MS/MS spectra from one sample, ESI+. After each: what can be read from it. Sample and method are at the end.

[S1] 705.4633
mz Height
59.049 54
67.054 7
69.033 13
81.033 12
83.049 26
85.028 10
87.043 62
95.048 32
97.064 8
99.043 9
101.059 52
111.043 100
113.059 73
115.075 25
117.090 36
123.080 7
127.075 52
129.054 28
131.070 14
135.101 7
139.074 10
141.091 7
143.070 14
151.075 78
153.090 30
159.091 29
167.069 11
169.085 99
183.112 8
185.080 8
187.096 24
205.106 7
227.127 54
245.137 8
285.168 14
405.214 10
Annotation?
Low-mass fragments fit 159.091 C10H11N2+, 153.090 C9H13O2+, 143.070 C7H11O3+, 141.091 C8H13O2+, 135.101 C6H15O3+, 131.070 C6H11O3+, 129.054 C6H9O3+, 127.075 C7H11O2+, 123.080 C8H11O+, 117.090 C6H13O2+, 115.075 C6H11O2+, 113.059 C6H9O2+, 111.043 C6H7O2+, 101.059 C5H9O2+, 99.043 C5H7O2+, 97.064 C6H9O+, 95.048 C6H7O+, 87.043 C4H7O2+, 85.028 C4H5O2+, 83.049 C5H7O+, 81.033 C5H5O+, 69.033 C4H5O+, 67.054 C5H7+, 59.049 C3H7O+. Tentative formulas, best first: C33H69O15+ (96% of fragment height); C44H66O5P+ (96% of fragment height). tR 5.6 min.

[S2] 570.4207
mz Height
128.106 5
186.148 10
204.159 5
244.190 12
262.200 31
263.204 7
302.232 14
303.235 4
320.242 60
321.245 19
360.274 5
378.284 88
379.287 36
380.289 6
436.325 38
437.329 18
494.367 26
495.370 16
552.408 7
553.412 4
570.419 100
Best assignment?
C28H60NO10+; most likely C28H59NO10 as [M+H]+. No structure assigned. Confidence 0.81. tR 5.8 min.
Peaks:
- m/z 128.106 C7H14NO+
- m/z 186.148 C10H20NO2+
- m/z 204.159 C10H22NO3+
- m/z 244.190 C13H26NO3+
- m/z 262.200 C13H28NO4+
- m/z 302.232 C16H32NO4+
- m/z 320.242 C16H34NO5+
- m/z 378.284 C19H40NO6+
- m/z 436.325 C22H46NO7+
- m/z 494.367 C25H52NO8+ loss of C3H8O2
- m/z 552.408 C28H58NO9+ loss of H2O
- m/z 570.419 precursor

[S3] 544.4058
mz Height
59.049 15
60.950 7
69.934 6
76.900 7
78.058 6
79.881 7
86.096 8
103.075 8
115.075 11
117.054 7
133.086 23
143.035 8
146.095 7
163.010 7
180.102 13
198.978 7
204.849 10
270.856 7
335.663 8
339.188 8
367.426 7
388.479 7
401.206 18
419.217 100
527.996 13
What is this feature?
Best ion formula, uncertain: C26H58NO10+. A better scan would help confirm this. tR 6.1 min.

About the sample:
Source given for the study: environmental samples
MS platform: LTQ Orbitrap Elite
Latitude and longitude as deposited: 32.55 N, 117.08 W
Setting: river water (Tijuana River)
Site: Tijuana River
Material: seawater or river water
Extract: PPL solid-phase extraction
Method: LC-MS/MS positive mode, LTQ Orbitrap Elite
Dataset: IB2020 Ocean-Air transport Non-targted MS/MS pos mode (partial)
